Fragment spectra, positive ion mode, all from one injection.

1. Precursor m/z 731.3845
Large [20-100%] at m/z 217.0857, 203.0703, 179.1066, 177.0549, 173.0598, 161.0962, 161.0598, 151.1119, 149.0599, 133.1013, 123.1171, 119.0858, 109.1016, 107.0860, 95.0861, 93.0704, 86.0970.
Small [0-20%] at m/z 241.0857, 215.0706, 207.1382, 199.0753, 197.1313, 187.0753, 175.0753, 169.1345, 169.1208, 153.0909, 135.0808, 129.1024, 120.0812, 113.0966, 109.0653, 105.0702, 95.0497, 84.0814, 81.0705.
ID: Small ions: 151.1119 C10H15O+, 135.0808 C9H11O+, 133.1013 C10H13+, 129.1024 C6H13N2O+, 123.1171 C9H15+, 120.0812 C8H10N+, 119.0858 C9H11+, 113.0966 C7H13O+, 109.1016 C8H13+, 109.0653 C7H9O+, 107.0860 C8H11+, 105.0702 C8H9+, 95.0861 C7H11+, 95.0497 C6H7O+, 93.0704 C7H9+. Commonly read as 120.0812 (phenylalanine immonium), though other structures fit. Elutes at 4.7 min.

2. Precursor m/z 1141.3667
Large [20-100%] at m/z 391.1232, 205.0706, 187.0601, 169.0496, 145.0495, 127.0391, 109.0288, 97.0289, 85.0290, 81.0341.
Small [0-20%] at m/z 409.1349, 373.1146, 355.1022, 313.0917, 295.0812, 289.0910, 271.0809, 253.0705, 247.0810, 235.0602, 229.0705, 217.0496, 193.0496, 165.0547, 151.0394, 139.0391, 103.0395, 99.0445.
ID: Small ions: 169.0496 C8H9O4+, 145.0495 C6H9O4+, 127.0391 C6H7O3+, 109.0288 C6H5O2+, 103.0395 C4H7O3+, 99.0445 C5H7O2+, 97.0289 C5H5O2+, 85.0290 C4H5O2+. Elutes at 4.4 min.

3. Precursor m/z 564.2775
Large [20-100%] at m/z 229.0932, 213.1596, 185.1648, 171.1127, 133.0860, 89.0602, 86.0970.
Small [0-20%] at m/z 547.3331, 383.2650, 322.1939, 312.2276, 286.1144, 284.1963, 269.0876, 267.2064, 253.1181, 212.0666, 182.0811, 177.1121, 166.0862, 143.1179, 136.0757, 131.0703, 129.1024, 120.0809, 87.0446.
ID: Small ions: 171.1127 C8H15N2O2+, 143.1179 C7H15N2O+, 136.0757 C8H10NO+, 133.0860 C6H13O3+, 120.0809 C8H10N+, 89.0602 C4H9O2+, 87.0446 C4H7O2+, 86.0970 C5H12N+. Commonly read as 133.0860 (polyethylene glycol unit), 89.0602 (polyethylene glycol unit), though other structures fit. Elutes at 4.4 min.

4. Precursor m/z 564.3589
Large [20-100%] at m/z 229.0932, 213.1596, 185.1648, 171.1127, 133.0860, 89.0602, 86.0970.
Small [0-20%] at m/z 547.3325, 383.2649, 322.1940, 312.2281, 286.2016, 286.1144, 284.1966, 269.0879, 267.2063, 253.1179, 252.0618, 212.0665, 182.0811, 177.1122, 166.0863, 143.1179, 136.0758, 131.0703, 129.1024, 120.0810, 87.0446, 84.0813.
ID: Tentative composition C24H54NO13+. Class: Organooxygen compounds. Elutes at 4.4 min.
Peaks: m/z 87.0446 C4H7O2+ | m/z 89.0602 C4H9O2+ | m/z 131.0703 C6H11O3+ | m/z 133.0860 C6H13O3+ | m/z 166.0863 C9H12NO2+ | m/z 177.1122 C8H17O4+ | m/z 182.0811 C9H12NO3+ | m/z 269.0879 C9H17O9+ | m/z 286.1144 C9H20NO9+ | m/z 286.2016 C15H28NO4+ | m/z 383.2649 C18H39O8+ | m/z 547.3325 C24H51O13+ loss of NH3

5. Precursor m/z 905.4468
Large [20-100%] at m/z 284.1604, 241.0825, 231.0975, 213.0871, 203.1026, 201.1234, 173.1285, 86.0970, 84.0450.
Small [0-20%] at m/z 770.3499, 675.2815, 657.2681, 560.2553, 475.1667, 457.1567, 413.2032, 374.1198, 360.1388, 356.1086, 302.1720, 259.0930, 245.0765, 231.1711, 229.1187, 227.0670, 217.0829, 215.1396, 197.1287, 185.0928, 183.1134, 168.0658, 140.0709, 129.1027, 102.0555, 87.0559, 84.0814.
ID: Small ions: 173.1285 C8H17N2O2+, 168.0658 C8H10NO3+, 140.0709 C7H10NO2+, 129.1027 C6H13N2O+, 102.0555 C4H8NO2+, 86.0970 C5H12N+. Commonly read as 86.0970 (leucine or isoleucine immonium), though other structures fit. Elutes at 4.7 min.

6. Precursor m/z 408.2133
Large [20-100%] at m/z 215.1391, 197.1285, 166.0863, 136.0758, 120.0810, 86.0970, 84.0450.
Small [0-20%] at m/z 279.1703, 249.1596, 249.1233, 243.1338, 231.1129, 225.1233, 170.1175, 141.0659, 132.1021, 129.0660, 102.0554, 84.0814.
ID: Tentatively Glu-Ile-Phe, CCC(C)C(NC(=O)C(N)CCC(=O)O)C(=O)NC(Cc1ccccc1)C(=O)O or a related isomer (C20H29N3O6, [M+H]+). Class: Polypeptides. Elutes at 4.6 min.
Peaks: m/z 84.0450 C4H6NO+ | m/z 84.0814 C5H10N+ | m/z 86.0970 C5H12N+ | m/z 102.0554 C4H8NO2+ | m/z 120.0810 C8H10N+ | m/z 129.0660 C5H9N2O2+ | m/z 132.1021 C6H14NO2+ | m/z 136.0758 C8H10NO+ | m/z 141.0659 C6H9N2O2+ | m/z 166.0863 C9H12NO2+ | m/z 170.1175 C9H16NO2+ | m/z 197.1285 C10H17N2O2+ | m/z 215.1391 C10H19N2O3+ | m/z 225.1233 C11H17N2O3+ | m/z 231.1129 C13H15N2O2+ | m/z 243.1338 C11H19N2O4+ | m/z 249.1233 C13H17N2O3+ | m/z 249.1596 C14H21N2O2+ | m/z 279.1703 C15H23N2O3+
Ranked candidates for C20H29N3O6 [M+H]+: 0.30 Glu-Leu-Phe, CC(C)CC(NC(=O)C(N)CCC(=O)O)C(=O)NC(Cc1ccccc1)C(=O)O | 0.28 Glu-Ile-Phe, CCC(C)C(NC(=O)C(N)CCC(=O)O)C(=O)NC(Cc1ccccc1)C(=O)O | 0.42 something else

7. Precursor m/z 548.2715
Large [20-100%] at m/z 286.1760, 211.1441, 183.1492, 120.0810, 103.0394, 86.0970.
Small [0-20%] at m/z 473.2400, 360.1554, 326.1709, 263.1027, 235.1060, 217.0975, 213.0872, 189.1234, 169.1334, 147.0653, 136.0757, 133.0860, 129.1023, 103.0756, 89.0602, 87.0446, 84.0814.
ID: C26H38N5O8+; most likely C26H37N5O8 as [M+H]+. No structure assigned. Class: Polypeptides. Elutes at 4.5 min.
Peaks: m/z 84.0814 C5H10N+ | m/z 86.0970 C5H12N+ | m/z 87.0446 C4H7O2+ | m/z 89.0602 C4H9O2+ | m/z 103.0394 C4H7O3+ | m/z 103.0756 C5H11O2+ | m/z 120.0810 C8H10N+ | m/z 129.1023 C6H13N2O+ | m/z 133.0860 C6H13O3+ | m/z 136.0757 C8H10NO+ | m/z 147.0653 C6H11O4+ | m/z 169.1334 C9H17N2O+ | m/z 183.1492 C10H19N2O+ | m/z 189.1234 C8H17N2O3+ | m/z 211.1441 C11H19N2O2+ | m/z 213.0872 C9H13N2O4+ | m/z 217.0975 C12H13N2O2+ | m/z 263.1027 C13H15N2O4+ | m/z 286.1760 C13H24N3O4+ | m/z 326.1709 C15H24N3O5+ | m/z 360.1554 C18H22N3O5+ | m/z 473.2400 C24H33N4O6+ loss of C2H5NO2

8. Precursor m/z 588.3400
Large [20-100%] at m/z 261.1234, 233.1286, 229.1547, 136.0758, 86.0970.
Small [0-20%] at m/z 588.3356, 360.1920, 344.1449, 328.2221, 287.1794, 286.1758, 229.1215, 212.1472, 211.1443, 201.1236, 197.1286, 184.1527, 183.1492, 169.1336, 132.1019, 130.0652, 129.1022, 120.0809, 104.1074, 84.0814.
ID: Small ions: 169.1336 C9H17N2O+, 136.0758 C8H10NO+, 132.1019 C6H14NO2+, 129.1022 C6H13N2O+, 120.0809 C8H10N+, 104.1074 C5H14NO+, 86.0970 C5H12N+. Commonly read as 136.0758 (tyrosine immonium), 86.0970 (leucine or isoleucine immonium), though other structures fit. Elutes at 5.0 min.

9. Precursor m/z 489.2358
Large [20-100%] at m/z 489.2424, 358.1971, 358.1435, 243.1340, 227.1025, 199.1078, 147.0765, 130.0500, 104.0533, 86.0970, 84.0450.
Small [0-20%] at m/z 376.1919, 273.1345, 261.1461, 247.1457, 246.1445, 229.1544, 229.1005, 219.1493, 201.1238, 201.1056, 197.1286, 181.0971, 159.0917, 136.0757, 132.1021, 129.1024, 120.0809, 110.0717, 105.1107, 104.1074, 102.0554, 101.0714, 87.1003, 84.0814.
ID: Small ions: 159.0917 C10H11N2+, 147.0765 C5H11N2O3+, 136.0757 C8H10NO+, 132.1021 C6H14NO2+, 130.0500 C5H8NO3+, 129.1024 C6H13N2O+, 120.0809 C8H10N+, 110.0717 C5H8N3+, 104.1074 C5H14NO+, 102.0554 C4H8NO2+, 101.0714 C4H9N2O+, 86.0970 C5H12N+. Commonly read as 104.1074 (choline), 86.0970 (leucine or isoleucine immonium), though other structures fit. Elutes at 4.5 min.

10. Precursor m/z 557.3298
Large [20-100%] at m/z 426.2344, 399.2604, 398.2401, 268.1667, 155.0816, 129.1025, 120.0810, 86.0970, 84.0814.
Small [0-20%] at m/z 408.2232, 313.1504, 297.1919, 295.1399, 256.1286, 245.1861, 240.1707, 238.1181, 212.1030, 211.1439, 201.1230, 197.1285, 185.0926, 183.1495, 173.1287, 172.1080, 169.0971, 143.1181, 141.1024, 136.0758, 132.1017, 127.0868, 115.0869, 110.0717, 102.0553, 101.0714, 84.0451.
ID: Tentative composition C25H45N6O8+. Another ion of the same compound would help confirm this. Elutes at 4.5 min.
Peaks: m/z 84.0451 C4H6NO+ | m/z 84.0814 C5H10N+ | m/z 86.0970 C5H12N+ | m/z 101.0714 C4H9N2O+ | m/z 102.0553 C4H8NO2+ | m/z 110.0717 C5H8N3+ | m/z 115.0869 C5H11N2O+ | m/z 120.0810 C8H10N+ | m/z 127.0868 C6H11N2O+ | m/z 129.1025 C6H13N2O+ | m/z 132.1017 C6H14NO2+ | m/z 136.0758 C8H10NO+ | m/z 141.1024 C7H13N2O+ | m/z 143.1181 C7H15N2O+ | m/z 155.0816 C7H11N2O2+ | m/z 169.0971 C8H13N2O2+ | m/z 172.1080 C7H14N3O2+ | m/z 173.1287 C8H17N2O2+ | m/z 183.1495 C10H19N2O+ | m/z 185.0926 C8H13N2O3+ | m/z 197.1285 C10H17N2O2+ | m/z 201.1230 C9H17N2O3+ | m/z 211.1439 C11H19N2O2+ | m/z 212.1030 C9H14N3O3+ | m/z 238.1181 C11H16N3O3+ | m/z 240.1707 C12H22N3O2+ | m/z 245.1861 C12H25N2O3+ | m/z 256.1286 C11H18N3O4+ | m/z 268.1667 C13H22N3O3+ | m/z 313.1504 C13H21N4O5+ | m/z 398.2401 C18H32N5O5+ | m/z 399.2604 C19H35N4O5+ | m/z 426.2344 C19H32N5O6+

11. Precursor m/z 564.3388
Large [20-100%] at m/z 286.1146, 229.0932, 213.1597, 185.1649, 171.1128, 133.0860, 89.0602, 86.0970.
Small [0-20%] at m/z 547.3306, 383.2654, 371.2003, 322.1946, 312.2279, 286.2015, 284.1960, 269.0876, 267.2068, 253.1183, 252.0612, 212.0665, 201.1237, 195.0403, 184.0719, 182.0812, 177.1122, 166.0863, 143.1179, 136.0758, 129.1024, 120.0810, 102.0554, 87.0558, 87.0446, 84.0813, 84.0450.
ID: C28H46N5O7+; most likely C28H45N5O7 as [M+H]+. No structure assigned. Elutes at 4.4 min.
Peaks: m/z 84.0450 C4H6NO+ | m/z 84.0813 C5H10N+ | m/z 86.0970 C5H12N+ | m/z 87.0446 C4H7O2+ | m/z 87.0558 C3H7N2O+ | m/z 102.0554 C4H8NO2+ | m/z 120.0810 C8H10N+ | m/z 129.1024 C6H13N2O+ | m/z 136.0758 C8H10NO+ | m/z 143.1179 C7H15N2O+ | m/z 166.0863 C9H12NO2+ | m/z 171.1128 C8H15N2O2+ | m/z 182.0812 C9H12NO3+ | m/z 184.0719 C7H10N3O3+ | m/z 185.1649 C10H21N2O+ | m/z 195.0403 C8H7N2O4+ | m/z 201.1237 C9H17N2O3+ | m/z 212.0665 C8H10N3O4+ | m/z 213.1597 C11H21N2O2+ | m/z 229.0932 C8H13N4O4+ | m/z 252.0612 C10H10N3O5+ | m/z 253.1183 C12H17N2O4+ | m/z 267.2068 C15H27N2O2+ | m/z 269.0876 C10H13N4O5+ | m/z 286.1146 C10H16N5O5+ | m/z 286.2015 C15H28NO4+ | m/z 312.2279 C16H30N3O3+ | m/z 383.2654 C19H35N4O4+

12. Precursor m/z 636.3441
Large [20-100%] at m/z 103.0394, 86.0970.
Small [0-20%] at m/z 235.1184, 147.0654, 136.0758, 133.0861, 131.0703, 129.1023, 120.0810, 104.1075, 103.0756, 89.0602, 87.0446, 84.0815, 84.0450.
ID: Small ions: 147.0654 C6H11O4+, 136.0758 C8H10NO+, 133.0861 C6H13O3+, 131.0703 C6H11O3+, 129.1023 C6H13N2O+, 120.0810 C8H10N+, 103.0756 C5H11O2+, 103.0394 C4H7O3+, 89.0602 C4H9O2+, 87.0446 C4H7O2+, 84.0450 C4H6NO+. Elutes at 4.8 min.

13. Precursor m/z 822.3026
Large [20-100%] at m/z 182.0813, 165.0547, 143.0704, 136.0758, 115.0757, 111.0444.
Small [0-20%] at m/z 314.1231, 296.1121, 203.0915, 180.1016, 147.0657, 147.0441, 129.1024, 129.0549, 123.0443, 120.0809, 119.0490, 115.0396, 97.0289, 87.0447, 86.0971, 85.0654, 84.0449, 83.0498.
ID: Small ions: 143.0704 C7H11O3+, 136.0758 C8H10NO+, 129.0549 C6H9O3+, 123.0443 C7H7O2+, 120.0809 C8H10N+, 115.0757 C6H11O2+, 111.0444 C6H7O2+, 97.0289 C5H5O2+. Commonly read as 136.0758 (tyrosine immonium), though other structures fit. Elutes at 4.6 min.

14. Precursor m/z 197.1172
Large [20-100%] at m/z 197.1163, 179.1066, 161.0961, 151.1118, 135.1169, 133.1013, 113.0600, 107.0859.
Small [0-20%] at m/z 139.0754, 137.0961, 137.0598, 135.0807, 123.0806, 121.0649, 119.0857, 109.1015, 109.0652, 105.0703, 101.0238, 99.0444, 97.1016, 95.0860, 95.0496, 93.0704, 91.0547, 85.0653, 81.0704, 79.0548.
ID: [M+H]+ of C11H16O3; probably Loliolide, CC1(C)CC(O)CC2(C)OC(=O)C=C12 or a near isomer. Class: Benzofurans. Elutes at 5.0 min.
Peaks: m/z 79.0548 C6H7+ | m/z 81.0704 C6H9+ | m/z 85.0653 C5H9O+ | m/z 91.0547 C7H7+ | m/z 93.0704 C7H9+ | m/z 95.0496 C6H7O+ | m/z 95.0860 C7H11+ | m/z 97.1016 C7H13+ | m/z 99.0444 C5H7O2+ loss of C6H10O | m/z 101.0238 C4H5O3+ loss of C7H12 | m/z 105.0703 C8H9+ loss of C3H8O3 | m/z 107.0859 C8H11+ loss of C3H6O3 | m/z 109.0652 C7H9O+ loss of C4H8O2 | m/z 109.1015 C8H13+ loss of C3H4O3 | m/z 113.0600 C6H9O2+ loss of C5H8O | m/z 119.0857 C9H11+ loss of C2H6O3 | m/z 121.0649 C8H9O+ loss of C3H8O2 | m/z 123.0806 C8H11O+ loss of C3H6O2 | m/z 133.1013 C10H13+ loss of CH2O2 + H2O | m/z 135.0807 C9H11O+ loss of C2H6O2 | m/z 135.1169 C10H15+ loss of CH2O3 | m/z 137.0598 C8H9O2+ loss of C3H8O | m/z 137.0961 C9H13O+ loss of C2H4O2 | m/z 139.0754 C8H11O2+ loss of C3H6O | m/z 151.1118 C10H15O+ loss of CH2O2 | m/z 161.0961 C11H13O+ loss of 2 H2O | m/z 179.1066 C11H15O2+ loss of H2O | m/z 197.1163 C11H17O3+ (precursor)
Ranked candidates for C11H16O3 [M+H]+: 0.41 Loliolide, CC1(C)CC(O)CC2(C)OC(=O)C=C12 | 0.59 something else

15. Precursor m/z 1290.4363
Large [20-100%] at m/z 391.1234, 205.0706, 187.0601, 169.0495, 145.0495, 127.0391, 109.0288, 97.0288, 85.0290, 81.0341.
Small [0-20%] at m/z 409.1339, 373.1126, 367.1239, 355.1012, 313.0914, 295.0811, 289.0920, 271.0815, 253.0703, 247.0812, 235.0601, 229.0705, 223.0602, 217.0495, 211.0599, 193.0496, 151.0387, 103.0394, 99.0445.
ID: Small ions: 169.0495 C8H9O4+, 145.0495 C6H9O4+, 127.0391 C6H7O3+, 109.0288 C6H5O2+, 103.0394 C4H7O3+, 99.0445 C5H7O2+, 97.0288 C5H5O2+, 85.0290 C4H5O2+. Elutes at 4.4 min.

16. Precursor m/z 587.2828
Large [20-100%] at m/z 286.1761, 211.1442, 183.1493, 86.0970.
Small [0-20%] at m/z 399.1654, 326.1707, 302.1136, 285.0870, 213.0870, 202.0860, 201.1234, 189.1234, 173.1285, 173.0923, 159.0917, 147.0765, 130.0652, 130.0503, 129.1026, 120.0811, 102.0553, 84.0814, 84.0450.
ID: Small ions: 173.1285 C8H17N2O2+, 159.0917 C10H11N2+, 147.0765 C5H11N2O3+, 130.0652 C9H8N+, 130.0503 C5H8NO3+, 129.1026 C6H13N2O+, 120.0811 C8H10N+. Commonly read as 130.0652 (indole methylene), though other structures fit. Elutes at 5.0 min.

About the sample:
Species named by the depositors: Lingulodinium
Mass spectrometer: Q Exactive
Study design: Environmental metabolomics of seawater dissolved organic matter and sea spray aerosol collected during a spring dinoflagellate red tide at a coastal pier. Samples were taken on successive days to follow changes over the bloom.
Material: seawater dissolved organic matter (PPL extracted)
Setting: coastal pier, red tide bloom
Method: positive mode
Data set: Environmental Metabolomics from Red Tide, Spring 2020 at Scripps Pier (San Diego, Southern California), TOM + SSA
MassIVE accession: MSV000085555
